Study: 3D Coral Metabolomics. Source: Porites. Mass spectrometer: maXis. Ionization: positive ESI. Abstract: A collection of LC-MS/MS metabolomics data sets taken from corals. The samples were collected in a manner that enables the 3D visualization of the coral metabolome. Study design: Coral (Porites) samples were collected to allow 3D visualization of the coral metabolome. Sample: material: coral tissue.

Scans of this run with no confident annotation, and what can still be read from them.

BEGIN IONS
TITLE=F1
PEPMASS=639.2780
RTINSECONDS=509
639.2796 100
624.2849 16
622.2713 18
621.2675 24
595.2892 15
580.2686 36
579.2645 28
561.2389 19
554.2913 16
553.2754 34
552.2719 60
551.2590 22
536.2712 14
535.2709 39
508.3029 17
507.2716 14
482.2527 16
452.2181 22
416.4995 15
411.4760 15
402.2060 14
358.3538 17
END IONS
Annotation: Neutral losses: H2O to 621.2675, CO2 to 595.2892, C3H2O3 to 553.2754.

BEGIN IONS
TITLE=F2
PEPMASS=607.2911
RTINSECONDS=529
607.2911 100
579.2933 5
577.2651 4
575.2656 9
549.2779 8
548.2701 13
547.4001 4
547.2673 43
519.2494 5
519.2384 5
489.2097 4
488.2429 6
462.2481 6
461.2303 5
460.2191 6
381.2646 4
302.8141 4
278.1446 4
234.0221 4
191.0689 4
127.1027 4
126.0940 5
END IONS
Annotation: Neutral losses: CO to 579.2933, CH4O to 575.2656, C2H4O2 to 547.2673, C6H10O4 to 461.2303.

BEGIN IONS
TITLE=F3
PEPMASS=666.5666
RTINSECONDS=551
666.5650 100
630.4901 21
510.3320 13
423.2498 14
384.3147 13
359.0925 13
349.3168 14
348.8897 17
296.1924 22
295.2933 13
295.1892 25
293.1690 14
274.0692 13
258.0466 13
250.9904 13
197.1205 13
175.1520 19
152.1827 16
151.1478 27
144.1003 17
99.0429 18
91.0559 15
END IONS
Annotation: Tentative composition C40H76NO6+. Some main peaks are unassigned, so the spectrum may be mixed.

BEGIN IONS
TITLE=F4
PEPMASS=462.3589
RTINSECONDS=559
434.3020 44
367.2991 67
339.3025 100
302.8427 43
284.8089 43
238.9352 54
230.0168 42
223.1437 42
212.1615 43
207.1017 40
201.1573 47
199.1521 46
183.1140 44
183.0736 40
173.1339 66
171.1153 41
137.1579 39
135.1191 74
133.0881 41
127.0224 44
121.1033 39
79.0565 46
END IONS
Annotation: Tentative composition C28H48NO4+. Some main peaks are unassigned, so the spectrum may be mixed.

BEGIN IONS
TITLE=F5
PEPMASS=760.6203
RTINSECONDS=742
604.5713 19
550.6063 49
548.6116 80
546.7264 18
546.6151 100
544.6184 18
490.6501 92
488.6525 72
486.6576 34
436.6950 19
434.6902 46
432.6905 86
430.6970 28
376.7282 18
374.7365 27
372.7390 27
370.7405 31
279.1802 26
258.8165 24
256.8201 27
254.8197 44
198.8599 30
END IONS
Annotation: Tentative composition C43H87NO7P+. Some main peaks are unassigned, so the spectrum may be mixed.

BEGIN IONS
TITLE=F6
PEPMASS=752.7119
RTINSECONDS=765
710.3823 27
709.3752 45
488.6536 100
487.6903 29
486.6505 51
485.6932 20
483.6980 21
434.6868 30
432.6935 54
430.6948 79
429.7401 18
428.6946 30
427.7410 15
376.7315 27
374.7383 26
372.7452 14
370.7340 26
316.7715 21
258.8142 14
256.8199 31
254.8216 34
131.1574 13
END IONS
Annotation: Tentative composition C47H94NO5+. Some main peaks are unassigned, so the spectrum may be mixed.

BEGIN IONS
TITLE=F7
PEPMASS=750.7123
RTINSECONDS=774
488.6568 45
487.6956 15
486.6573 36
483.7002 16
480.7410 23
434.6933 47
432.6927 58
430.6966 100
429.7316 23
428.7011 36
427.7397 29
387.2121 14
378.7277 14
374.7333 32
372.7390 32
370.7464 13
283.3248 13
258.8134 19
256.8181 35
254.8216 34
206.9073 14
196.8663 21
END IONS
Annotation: Tentative composition C51H92NO2+. Some main peaks are unassigned, so the spectrum may be mixed.
